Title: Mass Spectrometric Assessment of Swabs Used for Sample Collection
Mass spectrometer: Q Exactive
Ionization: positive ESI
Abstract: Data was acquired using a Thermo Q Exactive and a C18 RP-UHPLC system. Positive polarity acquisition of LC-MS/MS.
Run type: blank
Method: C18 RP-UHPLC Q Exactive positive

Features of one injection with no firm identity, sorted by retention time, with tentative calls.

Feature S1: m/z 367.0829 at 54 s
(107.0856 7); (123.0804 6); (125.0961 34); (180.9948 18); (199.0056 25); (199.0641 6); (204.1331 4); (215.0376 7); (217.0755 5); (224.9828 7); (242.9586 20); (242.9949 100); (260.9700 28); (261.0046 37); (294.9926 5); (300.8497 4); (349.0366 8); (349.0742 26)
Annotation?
Fragments with one fitting formula: 107.0856 C8H11+.

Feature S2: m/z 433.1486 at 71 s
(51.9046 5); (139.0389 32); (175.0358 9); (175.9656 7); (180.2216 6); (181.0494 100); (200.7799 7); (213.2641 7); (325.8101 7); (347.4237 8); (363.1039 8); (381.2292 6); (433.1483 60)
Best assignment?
Tentative composition C22H25O9+.
Peak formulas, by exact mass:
- 139.0389: C7H7O3+
- 181.0494: C9H9O4+
- 433.1483: C22H25O9+ (precursor)

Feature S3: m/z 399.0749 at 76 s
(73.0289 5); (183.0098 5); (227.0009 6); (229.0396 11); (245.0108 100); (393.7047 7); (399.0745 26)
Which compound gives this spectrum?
Tentative formulas, best first: C18H15N4O5S+ (88% of fragment height).

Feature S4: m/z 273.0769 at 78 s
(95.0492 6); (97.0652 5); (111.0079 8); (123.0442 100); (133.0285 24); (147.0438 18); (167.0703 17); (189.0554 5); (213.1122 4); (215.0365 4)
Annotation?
Ion C15H13O5+, likely [M+H]+ of C15H12O5; structure open.
Peak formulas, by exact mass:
- 95.0492: C6H7O+
- 111.0079: C5H3O3+
- 123.0442: C7H7O2+
- 133.0285: C8H5O2+
- 147.0438: C9H7O2+
- 189.0554: C11H9O3+ (loss of C4H4O2)

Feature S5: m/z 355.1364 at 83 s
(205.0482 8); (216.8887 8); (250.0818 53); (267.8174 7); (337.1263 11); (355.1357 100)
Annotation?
Losses from the precursor: H2O to 337.1263.

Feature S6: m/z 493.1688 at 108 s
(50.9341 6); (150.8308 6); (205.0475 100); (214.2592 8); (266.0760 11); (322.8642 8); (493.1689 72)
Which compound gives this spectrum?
Tentative formulas, best first: C22H30NaO11+ (56% of fragment height).

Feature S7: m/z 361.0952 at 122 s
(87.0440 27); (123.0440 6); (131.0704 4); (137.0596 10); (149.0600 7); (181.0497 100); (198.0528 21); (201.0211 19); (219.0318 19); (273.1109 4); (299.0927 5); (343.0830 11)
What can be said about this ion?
Possibly a dimer of the ion at 181.0497. Fragments with one fitting formula: 123.0440 C7H7O2+, 87.0440 C4H7O2+.

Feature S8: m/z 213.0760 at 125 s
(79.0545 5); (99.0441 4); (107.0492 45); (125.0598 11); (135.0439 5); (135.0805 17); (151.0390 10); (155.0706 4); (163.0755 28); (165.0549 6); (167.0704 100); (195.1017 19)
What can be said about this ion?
[M+H]+ of C10H12O5; best candidate, uncertain: Danielone, COc1cc(C(=O)CO)cc(OC)c1O.
Peak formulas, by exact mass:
- 79.0545: C6H7+
- 99.0441: C5H7O2+
- 107.0492: C7H7O+
- 125.0598: C7H9O2+ (loss of C3H4O3)
- 135.0439: C8H7O2+ (loss of C2H6O3)
- 135.0805: C9H11O+ (loss of CH2O4)
- 151.0390: C8H7O3+ (loss of C2H6O2)
- 155.0706: C8H11O3+ (loss of C2H2O2)
- 165.0549: C9H9O3+ (loss of CH4O2)
- 167.0704: C9H11O3+ (loss of CH2O2)
Ranked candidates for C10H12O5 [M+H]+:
- 60% Danielone, COc1cc(C(=O)CO)cc(OC)c1O
- 40% something else

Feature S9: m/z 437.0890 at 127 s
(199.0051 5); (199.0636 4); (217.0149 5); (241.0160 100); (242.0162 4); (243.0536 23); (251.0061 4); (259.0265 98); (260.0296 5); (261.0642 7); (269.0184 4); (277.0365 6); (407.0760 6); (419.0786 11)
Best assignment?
Tentative formulas, best first: C19H18N4NaO5S+ (92% of fragment height). Losses from the precursor: H2O to 419.0786.

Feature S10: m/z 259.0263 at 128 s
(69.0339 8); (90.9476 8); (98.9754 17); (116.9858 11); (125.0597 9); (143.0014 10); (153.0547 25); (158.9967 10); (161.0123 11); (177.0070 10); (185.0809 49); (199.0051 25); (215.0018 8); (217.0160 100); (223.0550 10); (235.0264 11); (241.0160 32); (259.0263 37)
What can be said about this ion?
Losses from the precursor: H2O to 241.0160, C2H2O to 217.0160, C2H4O2 to 199.0051. Fragments with one fitting formula: 153.0547 C8H9O3+, 125.0597 C7H9O2+, 69.0339 C4H5O+.

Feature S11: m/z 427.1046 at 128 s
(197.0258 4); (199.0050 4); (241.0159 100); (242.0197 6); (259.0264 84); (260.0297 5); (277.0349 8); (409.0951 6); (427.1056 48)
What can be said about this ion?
Tentative formulas, best first: C17H26NaO7P2+ (98% of fragment height).

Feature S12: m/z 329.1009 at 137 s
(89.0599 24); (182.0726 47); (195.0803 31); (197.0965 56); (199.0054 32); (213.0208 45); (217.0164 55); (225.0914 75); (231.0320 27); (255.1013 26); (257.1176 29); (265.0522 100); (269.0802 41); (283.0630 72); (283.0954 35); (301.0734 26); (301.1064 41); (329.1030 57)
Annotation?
Ion C18H17O6+, likely [M+H]+ of C18H16O6; structure open.
Peak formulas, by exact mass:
- 89.0599: C4H9O2+
- 182.0726: C13H10O+•
- 195.0803: C14H11O+
- 197.0965: C14H13O+
- 225.0914: C15H13O2+
- 255.1013: C16H15O3+ (loss of C2H2O3)
- 257.1176: C16H17O3+ (loss of C2O3)
- 269.0802: C16H13O4+ (loss of C2H4O2)
- 283.0954: C17H15O4+ (loss of CH2O2)
- 301.1064: C17H17O5+ (loss of CO)
- 329.1030: C18H17O6+ (precursor)

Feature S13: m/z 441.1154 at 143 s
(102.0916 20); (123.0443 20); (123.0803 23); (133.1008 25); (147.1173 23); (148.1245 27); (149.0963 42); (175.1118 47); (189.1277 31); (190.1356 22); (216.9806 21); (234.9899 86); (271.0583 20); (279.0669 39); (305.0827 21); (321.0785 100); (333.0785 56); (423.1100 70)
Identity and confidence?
Fragments with one fitting formula: 149.0963 C10H13O+, 147.1173 C11H15+, 123.0443 C7H7O2+, 102.0916 C5H12NO+.

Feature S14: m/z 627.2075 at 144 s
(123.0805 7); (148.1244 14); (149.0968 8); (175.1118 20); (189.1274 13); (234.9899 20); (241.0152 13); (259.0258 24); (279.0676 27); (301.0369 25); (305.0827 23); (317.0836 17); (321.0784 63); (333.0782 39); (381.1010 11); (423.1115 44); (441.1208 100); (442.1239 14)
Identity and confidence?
Fragments with one fitting formula: 149.0968 C10H13O+.

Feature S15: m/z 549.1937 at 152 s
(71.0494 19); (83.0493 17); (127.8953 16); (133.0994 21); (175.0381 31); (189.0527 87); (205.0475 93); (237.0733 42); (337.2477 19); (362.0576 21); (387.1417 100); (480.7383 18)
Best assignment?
Tentative composition C25H34NaO12+.
Peak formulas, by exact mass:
- 71.0494: C4H7O+
- 83.0493: C5H7O+
- 175.0381: C10H7O3+
- 189.0527: C9H10NaO3+
- 205.0475: C9H10NaO4+
- 237.0733: C10H14NaO5+
- 387.1417: C19H24NaO7+

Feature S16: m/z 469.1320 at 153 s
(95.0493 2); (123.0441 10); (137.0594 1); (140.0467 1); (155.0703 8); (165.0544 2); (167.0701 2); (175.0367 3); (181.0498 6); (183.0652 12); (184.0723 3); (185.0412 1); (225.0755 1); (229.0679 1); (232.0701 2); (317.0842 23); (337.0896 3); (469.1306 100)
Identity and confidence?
Tentative formulas, best first: C19H26NaO12+ (92% of fragment height). Losses from the precursor: C5H8O4 to 337.0896. Fragments with one fitting formula: 155.0703 C8H11O3+, 123.0441 C7H7O2+, 95.0493 C6H7O+.

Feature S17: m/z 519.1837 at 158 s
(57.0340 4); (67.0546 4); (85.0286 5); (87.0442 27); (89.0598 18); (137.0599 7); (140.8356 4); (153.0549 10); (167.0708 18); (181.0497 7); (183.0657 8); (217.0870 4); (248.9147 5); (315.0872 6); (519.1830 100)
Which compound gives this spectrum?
Tentative formulas, best first: C24H32NaO11+ (84% of fragment height); C26H31O11+ (84% of fragment height). If right, neutral C24H32O11, [M+Na]+. Under C24H32NaO11+: fragment formulas: 315.0872 C17H15O6+, 183.0657 C9H11O4+, 181.0497 C9H9O4+, 167.0708 C9H11O3+, 153.0549 C8H9O3+, 137.0599 C8H9O2+, 89.0598 C4H9O2+, 87.0442 C4H7O2+, 85.0286 C4H5O2+, 67.0546 C5H7+, 57.0340 C3H5O+.

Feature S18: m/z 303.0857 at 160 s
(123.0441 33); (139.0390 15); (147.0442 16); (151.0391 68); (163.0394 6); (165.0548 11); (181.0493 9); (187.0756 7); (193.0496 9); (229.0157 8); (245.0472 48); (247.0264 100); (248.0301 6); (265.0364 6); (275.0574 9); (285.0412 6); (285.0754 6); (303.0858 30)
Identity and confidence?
Ion C16H15O6+, likely [M+H]+ of C16H14O6; structure open.

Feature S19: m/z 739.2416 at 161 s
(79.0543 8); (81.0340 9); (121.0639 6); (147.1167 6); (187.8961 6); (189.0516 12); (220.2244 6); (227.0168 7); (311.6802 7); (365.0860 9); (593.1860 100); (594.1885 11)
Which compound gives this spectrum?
Tentative composition C32H44NaO18+.
Peak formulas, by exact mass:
- 79.0543: C6H7+
- 81.0340: C5H5O+
- 121.0639: C8H9O+
- 147.1167: C11H15+
- 189.0516: C9H10NaO3+
- 227.0168: C7H8NaO7+

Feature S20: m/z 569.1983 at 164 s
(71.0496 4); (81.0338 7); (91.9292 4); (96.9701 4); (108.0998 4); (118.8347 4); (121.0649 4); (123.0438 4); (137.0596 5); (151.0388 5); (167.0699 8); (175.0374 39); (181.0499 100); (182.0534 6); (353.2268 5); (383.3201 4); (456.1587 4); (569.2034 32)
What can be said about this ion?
Ion C28H34NaO11+, likely [M+Na]+ of C28H34O11; structure open. A better scan would help confirm this.
Peak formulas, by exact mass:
- 71.0496: C4H7O+
- 81.0338: C5H5O+
- 121.0649: C8H9O+
- 123.0438: C7H7O2+
- 137.0596: C8H9O2+
- 151.0388: C8H7O3+
- 167.0699: C9H11O3+
- 175.0374: C8H8NaO3+
- 181.0499: C9H9O4+
- 569.2034: C28H34NaO11+ (precursor)

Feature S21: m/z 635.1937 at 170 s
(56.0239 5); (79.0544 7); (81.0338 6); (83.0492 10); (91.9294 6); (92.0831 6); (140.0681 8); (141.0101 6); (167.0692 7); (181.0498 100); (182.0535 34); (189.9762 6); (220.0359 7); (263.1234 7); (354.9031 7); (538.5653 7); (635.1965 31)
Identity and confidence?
Fragments with one fitting formula: 83.0492 C5H7O+, 81.0338 C5H5O+, 79.0544 C6H7+.

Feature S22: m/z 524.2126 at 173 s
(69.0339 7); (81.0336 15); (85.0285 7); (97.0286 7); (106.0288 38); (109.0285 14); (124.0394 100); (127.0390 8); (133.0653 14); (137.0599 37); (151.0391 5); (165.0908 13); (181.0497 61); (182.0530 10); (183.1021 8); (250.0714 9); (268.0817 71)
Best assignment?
Tentative composition C25H34NO11+.
Peak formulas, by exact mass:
- 69.0339: C4H5O+
- 81.0336: C5H5O+
- 85.0285: C4H5O2+
- 97.0286: C5H5O2+
- 106.0288: C6H4NO+
- 109.0285: C6H5O2+
- 124.0394: C6H6NO2+
- 127.0390: C6H7O3+
- 133.0653: C9H9O+
- 137.0599: C8H9O2+
- 151.0391: C8H7O3+
- 165.0908: C10H13O2+
- 181.0497: C9H9O4+
- 183.1021: C10H15O3+
- 250.0714: C12H12NO5+
- 268.0817: C12H14NO6+

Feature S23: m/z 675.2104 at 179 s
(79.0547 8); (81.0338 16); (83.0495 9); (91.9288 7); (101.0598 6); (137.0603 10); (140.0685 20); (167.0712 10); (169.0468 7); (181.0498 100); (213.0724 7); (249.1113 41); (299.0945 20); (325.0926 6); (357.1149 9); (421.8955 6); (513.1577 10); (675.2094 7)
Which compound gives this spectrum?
Ion C27H40NaO18+, likely [M+Na]+ of C27H40O18; structure open. A better scan would help confirm this.
Peak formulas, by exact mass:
- 79.0547: C6H7+
- 81.0338: C5H5O+
- 83.0495: C5H7O+
- 101.0598: C5H9O2+
- 137.0603: C8H9O2+
- 167.0712: C9H11O3+
- 169.0468: C6H10NaO4+
- 181.0498: C9H9O4+
- 249.1113: C14H17O4+
- 325.0926: C15H17O8+
- 357.1149: C14H22NaO9+
- 513.1577: C21H30NaO13+
- 675.2094: C27H40NaO18+ (precursor)

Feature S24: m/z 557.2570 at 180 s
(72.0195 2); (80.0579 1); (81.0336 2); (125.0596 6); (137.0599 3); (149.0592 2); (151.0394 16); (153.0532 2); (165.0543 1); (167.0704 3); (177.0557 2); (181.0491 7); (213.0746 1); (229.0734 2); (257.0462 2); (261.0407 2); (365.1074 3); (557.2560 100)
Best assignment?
Fragments with one fitting formula: 125.0596 C7H9O2+, 81.0336 C5H5O+.

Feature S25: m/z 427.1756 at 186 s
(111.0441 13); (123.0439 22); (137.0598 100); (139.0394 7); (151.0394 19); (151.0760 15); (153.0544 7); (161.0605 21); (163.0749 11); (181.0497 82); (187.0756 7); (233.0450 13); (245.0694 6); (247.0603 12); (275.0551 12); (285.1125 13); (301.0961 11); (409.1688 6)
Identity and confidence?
Tentative composition C24H27O7+.
Peak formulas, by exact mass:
- 111.0441: C6H7O2+
- 123.0439: C7H7O2+
- 137.0598: C8H9O2+
- 139.0394: C7H7O3+
- 151.0394: C8H7O3+
- 151.0760: C9H11O2+
- 153.0544: C8H9O3+
- 161.0605: C10H9O2+
- 163.0749: C10H11O2+
- 181.0497: C9H9O4+
- 187.0756: C12H11O2+
- 233.0450: C12H9O5+
- 247.0603: C13H11O5+
- 275.0551: C14H11O6+
- 285.1125: C17H17O4+
